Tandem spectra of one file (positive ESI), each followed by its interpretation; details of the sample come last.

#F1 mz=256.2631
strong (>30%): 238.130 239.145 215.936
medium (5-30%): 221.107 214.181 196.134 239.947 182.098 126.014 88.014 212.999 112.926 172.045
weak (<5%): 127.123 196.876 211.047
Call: Tentative composition C16H34NO+. A better scan would help confirm this. Some main peaks are unassigned, so the spectrum may be mixed. RT = 141 s

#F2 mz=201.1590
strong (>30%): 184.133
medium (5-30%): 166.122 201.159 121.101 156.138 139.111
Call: [M+H]+ of C10H20N2O2; a weak lead is decanediamide, NC(=O)CCCCCCCCC(N)=O or something close to it. (p = 0.50). RT = 172 s.
Structure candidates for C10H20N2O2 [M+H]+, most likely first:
- decanediamide, NC(=O)CCCCCCCCC(N)=O 0.38
- 2-methylnonanediamide, CC(CCCCCCC(N)=O)C(N)=O 0.03
- something else 0.59
Peak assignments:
- m/z 201.159 precursor
- m/z 184.133 C10H18NO2+ loss of NH3
- m/z 166.122 C10H16NO+ loss of H2O + NH3
- m/z 156.138 C9H18NO+ loss of CH3NO
- m/z 139.111 C9H15O+ loss of CH6N2O
- m/z 121.101 C9H13+ loss of CH8N2O2

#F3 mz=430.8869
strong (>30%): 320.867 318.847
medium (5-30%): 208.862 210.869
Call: Likely inorganic or metal-containing ion. A better scan would help confirm this. (p = 0.75). RT = 217 s

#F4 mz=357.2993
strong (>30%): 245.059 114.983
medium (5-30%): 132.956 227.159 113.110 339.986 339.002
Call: Tentative composition C21H41O4+. A better scan would help confirm this. Some main peaks are unassigned, so the spectrum may be mixed. RT = 143 s

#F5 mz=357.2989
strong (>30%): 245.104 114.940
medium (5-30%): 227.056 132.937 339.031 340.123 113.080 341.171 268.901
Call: Tentative composition C21H41O4+. A better scan would help confirm this. Some main peaks are unassigned, so the spectrum may be mixed. RT = 223 s

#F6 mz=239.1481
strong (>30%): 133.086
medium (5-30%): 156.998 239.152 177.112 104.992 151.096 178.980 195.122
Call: [M+H]+ of C10H22O6, probably pentaethylene glycol, OCCOCCOCCOCCOCCO. (p = 0.84). RT = 199 s.
Structure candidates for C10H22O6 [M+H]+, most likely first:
- pentaethylene glycol, OCCOCCOCCOCCOCCO 0.84
- something else 0.16
Peak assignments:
- m/z 195.122 C8H19O5+ loss of C2H4O
- m/z 177.112 C8H17O4+ (*CCOCCOCCOCCO)
- m/z 151.096 C6H15O4+ (*OCCOCCOCCO)
- m/z 133.086 C6H13O3+ (*CCOCCOCCO)

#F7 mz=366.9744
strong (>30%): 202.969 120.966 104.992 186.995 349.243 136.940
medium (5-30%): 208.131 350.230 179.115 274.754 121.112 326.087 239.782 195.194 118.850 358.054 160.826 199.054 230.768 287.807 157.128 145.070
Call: Probably not a sample metabolite as such: salt cluster ion, C8H12O8Na4K+. (p = 0.75). RT = 205 s

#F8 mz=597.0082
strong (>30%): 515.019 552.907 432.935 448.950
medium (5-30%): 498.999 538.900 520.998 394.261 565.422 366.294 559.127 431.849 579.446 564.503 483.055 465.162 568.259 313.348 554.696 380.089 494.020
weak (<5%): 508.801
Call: Probably not a sample metabolite as such: salt cluster ion, C14H21O14Na8+. A better scan would help confirm this. (p = 0.92). RT = 205 s

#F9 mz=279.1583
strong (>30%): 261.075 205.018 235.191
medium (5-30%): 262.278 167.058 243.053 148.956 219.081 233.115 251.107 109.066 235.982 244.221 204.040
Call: Tentative composition C16H23O4+. A better scan would help confirm this. Some main peaks are unassigned, so the spectrum may be mixed. RT = 165 s

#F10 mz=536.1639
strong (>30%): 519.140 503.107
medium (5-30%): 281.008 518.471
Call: Likely siloxane background ion. A better scan would help confirm this. (p = 0.93). RT = 164 s

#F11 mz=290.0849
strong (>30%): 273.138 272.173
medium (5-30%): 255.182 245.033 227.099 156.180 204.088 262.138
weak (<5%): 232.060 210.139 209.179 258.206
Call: Tentative composition C10H13N5NaO4+. Another ion of the same compound would help confirm this. Some main peaks are unassigned, so the spectrum may be mixed. RT = 236 s

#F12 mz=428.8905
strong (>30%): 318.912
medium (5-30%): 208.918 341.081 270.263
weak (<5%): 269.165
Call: Ion formula C9H16Cl6O4P+; adduct and structure open. A better scan would help confirm this. RT = 146 s

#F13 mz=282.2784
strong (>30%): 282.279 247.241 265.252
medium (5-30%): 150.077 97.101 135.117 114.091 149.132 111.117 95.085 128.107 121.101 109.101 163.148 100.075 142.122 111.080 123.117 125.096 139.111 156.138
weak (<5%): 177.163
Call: Tentatively the lipid FA 18:1 amide (C18H35NO, [M+H]+). (p = 0.50). RT = 211 s.
Peak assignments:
- m/z 282.279 precursor
- m/z 265.252 C18H33O+ loss of NH3
- m/z 247.241 C18H31+ loss of H2O + NH3
- m/z 156.138 C9H18NO+ loss of C9H18
- m/z 149.132 C11H17+ loss of C7H19NO
- m/z 142.122 C8H16NO+ loss of C10H20
- m/z 139.111 C9H15O+ loss of C9H21N
- m/z 135.117 C10H15+ loss of C8H21NO
- m/z 128.107 C7H14NO+ loss of C11H22
- m/z 125.096 C8H13O+ loss of C10H23N
- m/z 123.117 C9H15+ loss of C9H21NO
- m/z 121.101 C9H13+ loss of C9H23NO
- m/z 114.091 C6H12NO+ loss of C12H24
- m/z 111.117 C8H15+ loss of C10H21NO
- m/z 111.080 C7H11O+ loss of C11H25N
- m/z 109.101 C8H13+ loss of C10H23NO
- m/z 100.075 C5H10NO+ loss of C13H26
- m/z 97.101 C7H13+ loss of C11H23NO
- m/z 95.085 C7H11+ loss of C11H25NO

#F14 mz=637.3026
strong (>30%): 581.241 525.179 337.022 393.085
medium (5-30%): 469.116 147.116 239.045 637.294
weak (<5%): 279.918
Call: Tentative composition C33H51O8P2+. (p = 0.58). RT = 194 s.
Structure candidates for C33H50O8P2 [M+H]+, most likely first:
- CC(C)(C)c1ccc(OP2(=O)OCC3(CO2)COP(=O)(Oc2ccc(C(C)(C)C)cc2C(C)(C)C)OC3)c(C(C)(C)C)c1 0.28
- something else 0.72
Peak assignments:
- m/z 581.241 C29H43O8P2+ loss of C4H8
- m/z 525.179 C25H35O8P2+ loss of C8H16
- m/z 469.116 C21H27O8P2+ loss of C12H24
- m/z 393.085 C15H23O8P2+
- m/z 337.022 C11H15O8P2+
- m/z 239.045 C4H17O7P2+
- m/z 147.116 C11H15+

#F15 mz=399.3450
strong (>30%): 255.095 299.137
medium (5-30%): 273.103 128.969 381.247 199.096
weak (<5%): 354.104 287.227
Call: Ion formula C24H47O4+; adduct and structure open. A better scan would help confirm this. Some main peaks are unassigned, so the spectrum may be mixed. RT = 151 s

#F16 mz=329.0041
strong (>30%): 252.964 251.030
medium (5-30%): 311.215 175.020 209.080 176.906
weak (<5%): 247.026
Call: Likely inorganic or metal-containing ion. A better scan would help confirm this. (p = 0.78). RT = 155 s

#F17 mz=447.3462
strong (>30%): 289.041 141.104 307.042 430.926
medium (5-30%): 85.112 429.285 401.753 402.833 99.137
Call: Tentative composition C28H47O4+. A better scan would help confirm this. Some main peaks are unassigned, so the spectrum may be mixed. RT = 144 s

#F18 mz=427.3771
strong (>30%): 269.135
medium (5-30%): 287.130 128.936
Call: Ion formula C26H51O4+; adduct and structure open. A better scan would help confirm this. Some main peaks are unassigned, so the spectrum may be mixed. RT = 161 s

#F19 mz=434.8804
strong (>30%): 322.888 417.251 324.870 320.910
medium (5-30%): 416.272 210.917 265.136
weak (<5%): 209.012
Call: Likely inorganic or metal-containing ion. A better scan would help confirm this. (p = 0.78). RT = 233 s

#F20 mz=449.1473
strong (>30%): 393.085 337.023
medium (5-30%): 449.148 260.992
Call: Tentative composition C19H31O8P2+. A better scan would help confirm this. (p = 0.71). RT = 167 s.
Structure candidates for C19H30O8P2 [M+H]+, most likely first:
- CC(C)(C)c1ccc(OP2(=O)OCC3(COP(=O)(O)OC3)CO2)c(C(C)(C)C)c1 0.32
- something else 0.68
Peak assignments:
- m/z 449.148 precursor
- m/z 393.085 C15H23O8P2+ loss of C4H8
- m/z 337.023 C11H15O8P2+ loss of C8H16
- m/z 260.992 C5H11O8P2+ loss of C14H20

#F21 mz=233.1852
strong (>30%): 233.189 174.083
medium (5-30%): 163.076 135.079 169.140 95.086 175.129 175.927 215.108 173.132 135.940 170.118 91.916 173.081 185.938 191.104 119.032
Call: No formula scored well. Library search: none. RT = 169 s

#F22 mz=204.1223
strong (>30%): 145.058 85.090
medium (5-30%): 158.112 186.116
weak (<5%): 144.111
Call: Tentative composition C9H18NO4+. Some main peaks are unassigned, so the spectrum may be mixed. RT = 174 s

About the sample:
Sample origin: Mus musculus
Acquired on: LTQ Orbitrap Velos
Preparation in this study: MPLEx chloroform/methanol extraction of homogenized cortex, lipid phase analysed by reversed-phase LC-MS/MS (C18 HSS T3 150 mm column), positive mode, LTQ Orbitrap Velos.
Time: 6 days
Strain: C57BL/6J
Treatment: wild-type West Nile virus
Method: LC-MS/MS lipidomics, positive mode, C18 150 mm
Material: brain cortex
Extract: MPLEx chloroform/methanol, lipid phase
Dataset: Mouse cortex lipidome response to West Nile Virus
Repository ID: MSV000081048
